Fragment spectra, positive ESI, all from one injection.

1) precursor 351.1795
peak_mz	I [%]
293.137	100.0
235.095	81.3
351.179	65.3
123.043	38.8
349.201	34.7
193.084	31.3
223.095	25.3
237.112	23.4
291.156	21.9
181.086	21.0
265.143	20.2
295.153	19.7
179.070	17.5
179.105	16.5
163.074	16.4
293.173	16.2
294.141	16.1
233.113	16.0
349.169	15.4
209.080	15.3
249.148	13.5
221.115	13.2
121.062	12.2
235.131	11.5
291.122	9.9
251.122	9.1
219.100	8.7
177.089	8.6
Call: Ion C17H28NaO6+, likely [M+Na]+ of C17H28O6; structure open. tR 11.2 min.
Annotated peaks: 163.074 = C8H12NaO2+ loss of C9H16O4 | 179.105 = C9H16NaO2+ loss of C8H12O4 | 193.084 = C9H14NaO3+ loss of C8H14O3 | 219.100 = C11H16NaO3+ loss of C6H12O3 | 221.115 = C11H18NaO3+ loss of C6H10O3 | 223.095 = C10H16NaO4+ loss of C7H12O2 | 235.095 = C11H16NaO4+ loss of C6H12O2 | 249.148 = C15H21O3+ loss of C2H7NaO3 | 291.122 = C14H20NaO5+ loss of C3H8O | 291.156 = C15H24NaO4+ loss of C2H4O2 | 351.179 = C17H28NaO6+ precursor

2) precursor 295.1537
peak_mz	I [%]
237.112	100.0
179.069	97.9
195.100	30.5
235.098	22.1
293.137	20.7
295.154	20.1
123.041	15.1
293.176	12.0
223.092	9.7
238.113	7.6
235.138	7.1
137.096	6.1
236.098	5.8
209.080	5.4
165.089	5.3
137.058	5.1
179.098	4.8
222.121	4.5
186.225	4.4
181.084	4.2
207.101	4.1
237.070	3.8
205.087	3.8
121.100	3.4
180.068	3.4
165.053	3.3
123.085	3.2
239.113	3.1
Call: Best ion formula, uncertain: C14H24NaO5+. tR 10.8 min.

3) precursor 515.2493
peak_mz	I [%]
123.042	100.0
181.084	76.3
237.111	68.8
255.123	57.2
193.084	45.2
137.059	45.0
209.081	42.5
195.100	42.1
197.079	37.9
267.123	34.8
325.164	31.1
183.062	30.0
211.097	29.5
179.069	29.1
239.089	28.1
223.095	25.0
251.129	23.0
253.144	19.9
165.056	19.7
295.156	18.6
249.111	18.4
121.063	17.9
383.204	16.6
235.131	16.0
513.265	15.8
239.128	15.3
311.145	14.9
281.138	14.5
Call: Best ion formula, uncertain: C23H40NaO11+. A better scan would help confirm this. tR 11.0 min.
Annotated peaks: 165.056 = C9H9O3+ | 183.062 = C7H12NaO4+ | 193.084 = C9H14NaO3+ | 211.097 = C11H15O4+ | 239.089 = C10H16NaO5+ | 239.128 = C13H19O4+ | 253.144 = C14H21O4+ | 311.145 = C14H24NaO6+ | 383.204 = C18H32NaO7+ loss of C5H8O4

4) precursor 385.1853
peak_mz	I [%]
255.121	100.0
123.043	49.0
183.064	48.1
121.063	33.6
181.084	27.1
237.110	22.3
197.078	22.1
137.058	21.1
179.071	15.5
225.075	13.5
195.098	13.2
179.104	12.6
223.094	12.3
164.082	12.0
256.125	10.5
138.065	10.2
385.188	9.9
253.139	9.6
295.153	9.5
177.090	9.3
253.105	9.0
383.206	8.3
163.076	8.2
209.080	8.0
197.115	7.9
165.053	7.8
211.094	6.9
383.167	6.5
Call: Best ion formula, uncertain: C17H30NaO8+. tR 11.2 min.
Annotated peaks: 163.076 = C10H11O2+ | 165.053 = C7H10NaO3+ | 179.104 = C9H16NaO2+ | 197.115 = C9H18NaO3+ loss of C8H12O5 | 211.094 = C9H16NaO4+ loss of C8H14O4 | 223.094 = C10H16NaO4+ loss of C7H14O4 | 225.075 = C9H14NaO5+ loss of C8H16O3 | 253.105 = C11H18NaO5+ loss of C6H12O3 | 253.139 = C12H22NaO4+ loss of C5H8O4 | 385.188 = C17H30NaO8+ precursor

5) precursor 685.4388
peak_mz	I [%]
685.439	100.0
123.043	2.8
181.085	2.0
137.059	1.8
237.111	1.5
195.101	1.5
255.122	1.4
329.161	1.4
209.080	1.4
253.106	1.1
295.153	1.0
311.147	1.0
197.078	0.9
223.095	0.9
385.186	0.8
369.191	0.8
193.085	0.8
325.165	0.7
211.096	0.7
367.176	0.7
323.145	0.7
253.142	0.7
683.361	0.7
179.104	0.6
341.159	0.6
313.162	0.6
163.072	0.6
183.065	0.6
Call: Best ion formula, uncertain: C42H63NaO4P+. This ion alone may not settle the call. tR 11.0 min.

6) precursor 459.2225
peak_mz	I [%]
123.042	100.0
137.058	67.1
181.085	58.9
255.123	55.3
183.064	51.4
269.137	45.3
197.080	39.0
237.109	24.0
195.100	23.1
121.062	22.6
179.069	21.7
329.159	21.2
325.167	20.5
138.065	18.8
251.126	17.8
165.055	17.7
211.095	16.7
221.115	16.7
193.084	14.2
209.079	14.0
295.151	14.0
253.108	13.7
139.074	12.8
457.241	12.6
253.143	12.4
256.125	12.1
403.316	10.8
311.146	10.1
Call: Best ion formula, uncertain: C20H36NaO10+. This ion alone may not settle the call. tR 11.1 min.
Annotated peaks: 139.074 = C6H12NaO2+ | 165.055 = C9H9O3+ | 193.084 = C9H14NaO3+ | 221.115 = C11H18NaO3+ | 311.146 = C14H24NaO6+ loss of C6H12O4 | 325.167 = C17H25O6+ loss of C3H11NaO4

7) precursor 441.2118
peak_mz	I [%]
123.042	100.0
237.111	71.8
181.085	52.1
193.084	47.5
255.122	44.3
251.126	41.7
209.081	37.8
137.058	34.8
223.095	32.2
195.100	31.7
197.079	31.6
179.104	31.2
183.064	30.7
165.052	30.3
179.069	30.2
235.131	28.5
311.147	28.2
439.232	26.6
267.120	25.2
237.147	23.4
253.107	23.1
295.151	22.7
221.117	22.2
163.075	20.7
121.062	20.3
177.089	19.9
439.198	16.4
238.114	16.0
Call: Best ion formula, uncertain: C20H34NaO9+. A better scan would help confirm this. tR 11.3 min.
Annotated peaks: 163.075 = C10H11O2+ | 165.052 = C7H10NaO3+ | 179.104 = C9H16NaO2+ | 183.064 = C7H12NaO4+ | 193.084 = C9H14NaO3+ | 311.147 = C14H24NaO6+ loss of C6H10O3

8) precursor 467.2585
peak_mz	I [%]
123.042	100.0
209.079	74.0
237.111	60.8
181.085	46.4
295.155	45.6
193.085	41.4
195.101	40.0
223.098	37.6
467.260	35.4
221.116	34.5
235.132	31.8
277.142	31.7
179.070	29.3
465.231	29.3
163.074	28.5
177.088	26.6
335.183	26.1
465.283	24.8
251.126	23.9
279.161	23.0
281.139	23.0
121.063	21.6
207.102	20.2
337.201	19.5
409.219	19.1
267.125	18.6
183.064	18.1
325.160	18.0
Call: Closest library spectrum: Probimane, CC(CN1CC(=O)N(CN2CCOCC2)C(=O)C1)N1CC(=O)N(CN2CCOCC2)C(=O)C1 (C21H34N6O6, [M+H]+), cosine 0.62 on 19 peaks; too weak to name it. tR 11.0 min.

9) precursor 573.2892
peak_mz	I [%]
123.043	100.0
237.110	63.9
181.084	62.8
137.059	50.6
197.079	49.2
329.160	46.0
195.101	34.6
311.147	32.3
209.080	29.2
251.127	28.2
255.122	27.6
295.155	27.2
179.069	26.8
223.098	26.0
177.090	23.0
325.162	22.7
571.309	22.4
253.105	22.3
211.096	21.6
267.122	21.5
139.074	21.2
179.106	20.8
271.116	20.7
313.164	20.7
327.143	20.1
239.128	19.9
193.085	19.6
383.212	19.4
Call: Ranked ion formulas (unconfirmed): C26H46NaO12+ (score 0.13, explains 96%). tR 11.0 min.

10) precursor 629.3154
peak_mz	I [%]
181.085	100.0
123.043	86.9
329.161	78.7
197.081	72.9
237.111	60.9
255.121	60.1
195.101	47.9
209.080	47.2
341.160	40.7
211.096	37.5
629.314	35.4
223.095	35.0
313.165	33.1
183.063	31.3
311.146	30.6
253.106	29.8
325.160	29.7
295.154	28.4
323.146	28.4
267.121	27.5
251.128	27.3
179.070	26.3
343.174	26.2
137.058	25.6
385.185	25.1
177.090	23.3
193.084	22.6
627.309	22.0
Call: Ranked ion formulas (unconfirmed): C29H50NaO13+ (score 0.13, explains 100%). tR 11.3 min.

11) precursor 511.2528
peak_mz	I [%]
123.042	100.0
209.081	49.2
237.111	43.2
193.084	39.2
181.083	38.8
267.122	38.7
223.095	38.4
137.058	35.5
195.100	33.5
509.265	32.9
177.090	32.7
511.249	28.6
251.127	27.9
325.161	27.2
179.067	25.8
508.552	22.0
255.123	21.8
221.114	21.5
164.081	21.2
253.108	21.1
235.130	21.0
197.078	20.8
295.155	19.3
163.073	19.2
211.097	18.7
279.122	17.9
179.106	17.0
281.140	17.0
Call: Best ion formula, uncertain: C22H35N6O8+. The call may need more than this one scan. tR 10.9 min.
Structure candidates for C22H34N6O8 [M+H]+, most likely first: CC(NC(=O)C1CCCN1C(=O)CNC(=O)C1CC(O)CN1C(=O)C1CCCN1C(=O)CN)C(=O)O, p=32% | other, p=68%
Annotated peaks: 163.073 = C6H7N6+ | 179.106 = C11H15O2+ | 193.084 = C7H9N6O+ | 223.095 = C8H11N6O2+ | 511.249 = C22H35N6O8+ precursor

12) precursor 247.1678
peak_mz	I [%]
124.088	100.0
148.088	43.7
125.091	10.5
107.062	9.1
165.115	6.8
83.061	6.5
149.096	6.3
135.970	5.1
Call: Best ion formula, uncertain: C12H19N6+. tR 11.1 min.
Annotated peaks: 83.061 = C4H7N2+ loss of C8H12N4 | 124.088 = C6H10N3+ loss of C6H9N3 | 148.088 = C8H10N3+ loss of C4H9N3 | 165.115 = C8H13N4+ loss of C4H6N2

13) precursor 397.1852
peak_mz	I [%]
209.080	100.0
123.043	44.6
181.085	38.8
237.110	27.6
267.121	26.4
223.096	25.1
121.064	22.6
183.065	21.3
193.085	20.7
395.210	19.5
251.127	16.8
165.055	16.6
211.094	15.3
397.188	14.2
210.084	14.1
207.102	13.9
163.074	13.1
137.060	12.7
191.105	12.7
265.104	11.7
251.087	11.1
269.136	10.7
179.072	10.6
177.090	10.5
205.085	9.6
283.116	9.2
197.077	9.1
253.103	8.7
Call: Ion C18H30NaO8+, likely [M+Na]+ of C18H30O8; structure open. A better scan would help confirm this. tR 10.9 min.
Annotated peaks: 163.074 = C8H12NaO2+ | 165.055 = C9H9O3+ | 183.065 = C9H11O4+ | 207.102 = C12H15O3+ loss of C6H15NaO5 | 211.094 = C9H16NaO4+ loss of C9H14O4 | 253.103 = C11H18NaO5+ loss of C7H12O3 | 265.104 = C12H18NaO5+ loss of C6H12O3 | 269.136 = C12H22NaO5+ loss of C6H8O3

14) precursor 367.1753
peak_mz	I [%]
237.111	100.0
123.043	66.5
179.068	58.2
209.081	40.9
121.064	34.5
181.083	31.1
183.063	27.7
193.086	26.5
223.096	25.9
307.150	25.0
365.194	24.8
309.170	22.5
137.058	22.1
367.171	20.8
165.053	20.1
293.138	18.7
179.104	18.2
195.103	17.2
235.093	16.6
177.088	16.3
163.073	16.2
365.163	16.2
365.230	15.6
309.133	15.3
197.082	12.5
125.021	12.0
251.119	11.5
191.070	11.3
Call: Best ion formula, uncertain: C17H28NaO7+. A better scan would help confirm this. tR 10.8 min.
Annotated peaks: 125.021 = C4H6NaO3+ | 163.073 = C8H12NaO2+ | 165.053 = C7H10NaO3+ | 179.104 = C9H16NaO2+ loss of C8H12O5 | 183.063 = C7H12NaO4+ loss of C10H16O3 | 191.070 = C11H11O3+ loss of C6H17NaO4 | 193.086 = C11H13O3+ loss of C6H15NaO4 | 223.096 = C12H15O4+ loss of C5H13NaO3 | 235.093 = C11H16NaO4+ loss of C6H12O3 | 307.150 = C15H24NaO5+ loss of C2H4O2 | 309.170 = C17H25O5+ loss of H3NaO2 | 367.171 = C17H28NaO7+ precursor

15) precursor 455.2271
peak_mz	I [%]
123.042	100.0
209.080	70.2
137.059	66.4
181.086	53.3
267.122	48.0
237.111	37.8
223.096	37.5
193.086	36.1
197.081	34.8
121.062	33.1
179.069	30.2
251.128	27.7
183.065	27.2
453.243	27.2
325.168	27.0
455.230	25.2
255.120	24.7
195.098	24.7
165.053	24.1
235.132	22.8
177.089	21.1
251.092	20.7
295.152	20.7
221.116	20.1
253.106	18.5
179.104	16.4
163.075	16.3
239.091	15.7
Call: Best ion formula, uncertain: C21H36NaO9+. A better scan would help confirm this. tR 11.2 min.
Annotated peaks: 163.075 = C10H11O2+ | 165.053 = C7H10NaO3+ | 179.104 = C9H16NaO2+ | 183.065 = C9H11O4+ | 193.086 = C11H13O3+ | 455.230 = C21H36NaO9+ precursor

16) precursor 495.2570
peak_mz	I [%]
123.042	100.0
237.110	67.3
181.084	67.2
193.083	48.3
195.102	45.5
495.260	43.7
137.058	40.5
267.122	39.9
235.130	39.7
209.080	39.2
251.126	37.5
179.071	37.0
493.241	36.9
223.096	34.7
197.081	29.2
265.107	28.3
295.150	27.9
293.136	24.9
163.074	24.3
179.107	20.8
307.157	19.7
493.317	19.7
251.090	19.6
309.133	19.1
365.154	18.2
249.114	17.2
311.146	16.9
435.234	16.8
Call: Mass differences fit C2H4O2 to 435.234. Ranked ion formulas (unconfirmed): C24H40NaO9+ (score 0.14, explains 96%). tR 11.1 min.

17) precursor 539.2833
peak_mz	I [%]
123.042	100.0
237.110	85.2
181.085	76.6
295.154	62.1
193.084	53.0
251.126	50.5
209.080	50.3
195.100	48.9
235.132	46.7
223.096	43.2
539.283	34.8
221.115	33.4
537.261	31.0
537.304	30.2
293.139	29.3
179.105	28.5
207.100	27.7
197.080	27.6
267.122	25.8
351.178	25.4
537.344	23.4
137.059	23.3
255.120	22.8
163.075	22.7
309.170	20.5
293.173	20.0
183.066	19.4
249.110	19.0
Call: Ranked ion formulas (unconfirmed): C26H44NaO10+ (score 0.14, explains 88%). tR 11.1 min.

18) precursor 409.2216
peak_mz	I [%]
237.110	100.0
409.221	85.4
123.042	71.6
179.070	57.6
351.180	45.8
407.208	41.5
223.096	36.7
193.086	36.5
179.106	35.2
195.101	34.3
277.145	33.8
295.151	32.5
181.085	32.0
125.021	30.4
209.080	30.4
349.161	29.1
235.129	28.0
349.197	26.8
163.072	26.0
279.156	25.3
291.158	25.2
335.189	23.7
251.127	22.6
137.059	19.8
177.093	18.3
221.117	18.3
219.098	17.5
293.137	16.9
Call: Tentatively CN(c1ccc(C=CCC(NC(=O)C2CCCCC2)C(=O)O)cc1)c1ncccn1 (C23H28N4O3, [M+H]+). A better scan would help confirm this. tR 11.3 min.
Structure candidates for C23H28N4O3 [M+H]+, most likely first: CN(c1ccc(C=CCC(NC(=O)C2CCCCC2)C(=O)O)cc1)c1ncccn1, p=52% | other, p=48%
Annotated peaks: 179.106 = C11H15O2+ | 193.086 = C11H13O3+ | 221.117 = C13H17O3+ loss of C10H12N4 | 277.145 = C17H17N4+ loss of C6H12O3 | 335.189 = C20H23N4O+ loss of C3H6O2 | 351.180 = C20H23N4O2+ loss of C3H6O | 409.221 = C23H29N4O3+ precursor

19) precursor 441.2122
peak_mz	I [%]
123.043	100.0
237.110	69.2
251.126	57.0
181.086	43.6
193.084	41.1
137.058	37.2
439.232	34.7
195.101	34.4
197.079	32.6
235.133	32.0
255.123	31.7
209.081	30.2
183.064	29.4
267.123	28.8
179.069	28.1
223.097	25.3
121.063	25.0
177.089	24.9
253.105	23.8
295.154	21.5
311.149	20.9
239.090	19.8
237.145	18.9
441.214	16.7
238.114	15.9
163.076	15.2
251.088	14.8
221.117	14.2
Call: Ion C20H34NaO9+, likely [M+Na]+ of C20H34O9; structure open. A better scan would help confirm this. tR 10.8 min.
Annotated peaks: 163.076 = C10H11O2+ | 183.064 = C7H12NaO4+ | 193.084 = C9H14NaO3+ | 221.117 = C13H17O3+ | 223.097 = C12H15O4+ | 237.145 = C12H22NaO3+ | 251.088 = C11H16NaO5+ loss of C9H18O4 | 311.149 = C16H23O6+ loss of C4H11NaO3 | 441.214 = C20H34NaO9+ precursor

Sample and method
Sample origin: Ceratotherium simum simum
Acquired on: maXis
Preparation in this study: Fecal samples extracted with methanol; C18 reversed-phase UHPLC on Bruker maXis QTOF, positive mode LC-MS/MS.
Sample metadata: material: feces; method: C18 UHPLC, Bruker maXis QTOF, positive mode; extract: methanol
Title: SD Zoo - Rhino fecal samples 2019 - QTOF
